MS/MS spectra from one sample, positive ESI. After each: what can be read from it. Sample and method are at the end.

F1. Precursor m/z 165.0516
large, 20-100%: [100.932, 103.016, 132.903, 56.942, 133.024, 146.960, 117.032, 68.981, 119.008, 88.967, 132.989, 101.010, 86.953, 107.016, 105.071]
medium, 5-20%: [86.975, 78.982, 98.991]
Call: Neutral losses: CH4O to 133.024. Formula: undetermined. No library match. Eluted at 537 s.

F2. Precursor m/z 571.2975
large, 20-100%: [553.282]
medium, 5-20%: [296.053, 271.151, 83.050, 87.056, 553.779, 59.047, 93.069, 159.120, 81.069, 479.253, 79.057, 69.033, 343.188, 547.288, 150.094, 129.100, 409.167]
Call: Formula: undetermined. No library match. Eluted at 554 s.

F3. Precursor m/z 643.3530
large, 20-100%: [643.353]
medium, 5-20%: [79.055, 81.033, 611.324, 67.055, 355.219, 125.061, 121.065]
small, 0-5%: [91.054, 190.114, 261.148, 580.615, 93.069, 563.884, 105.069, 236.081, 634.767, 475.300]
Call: Neutral losses: CH4O to 611.324. Formula: undetermined. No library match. Eluted at 566 s.

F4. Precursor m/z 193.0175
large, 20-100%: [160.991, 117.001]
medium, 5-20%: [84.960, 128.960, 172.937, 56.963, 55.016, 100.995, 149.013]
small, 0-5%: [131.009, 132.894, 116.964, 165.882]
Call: Neutral losses: CH4O to 160.991. Candidate ion formulas, none certain: C6H9O5S+ 0.37. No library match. Eluted at 575 s.

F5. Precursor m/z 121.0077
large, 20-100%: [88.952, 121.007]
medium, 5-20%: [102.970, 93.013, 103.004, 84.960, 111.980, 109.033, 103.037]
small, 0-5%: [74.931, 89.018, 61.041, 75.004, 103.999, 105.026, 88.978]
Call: Likely inorganic or metal-containing ion. (p = 0.80). Eluted at 590 s.

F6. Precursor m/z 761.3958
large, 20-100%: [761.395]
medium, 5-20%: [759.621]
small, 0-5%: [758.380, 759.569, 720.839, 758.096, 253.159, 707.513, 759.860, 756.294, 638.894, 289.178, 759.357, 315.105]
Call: Tentative composition C32H66KO17+. Another ion of the same compound would help confirm this. Eluted at 606 s.

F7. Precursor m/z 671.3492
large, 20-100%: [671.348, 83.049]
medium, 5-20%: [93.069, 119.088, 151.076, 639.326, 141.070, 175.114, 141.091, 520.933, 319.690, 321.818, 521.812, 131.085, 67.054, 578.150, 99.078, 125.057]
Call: Formula: undetermined. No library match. Eluted at 607 s.

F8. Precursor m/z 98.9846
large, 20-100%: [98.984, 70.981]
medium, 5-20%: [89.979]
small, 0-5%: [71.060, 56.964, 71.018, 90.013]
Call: Likely inorganic or metal-containing ion. (p = 0.80). Eluted at 620 s.

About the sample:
Acquired on: 6545 Q-TOF LC/MS
Study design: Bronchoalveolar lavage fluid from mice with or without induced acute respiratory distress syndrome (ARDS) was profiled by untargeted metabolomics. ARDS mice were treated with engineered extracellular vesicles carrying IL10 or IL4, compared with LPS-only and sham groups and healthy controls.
Run type: pooled QC
Data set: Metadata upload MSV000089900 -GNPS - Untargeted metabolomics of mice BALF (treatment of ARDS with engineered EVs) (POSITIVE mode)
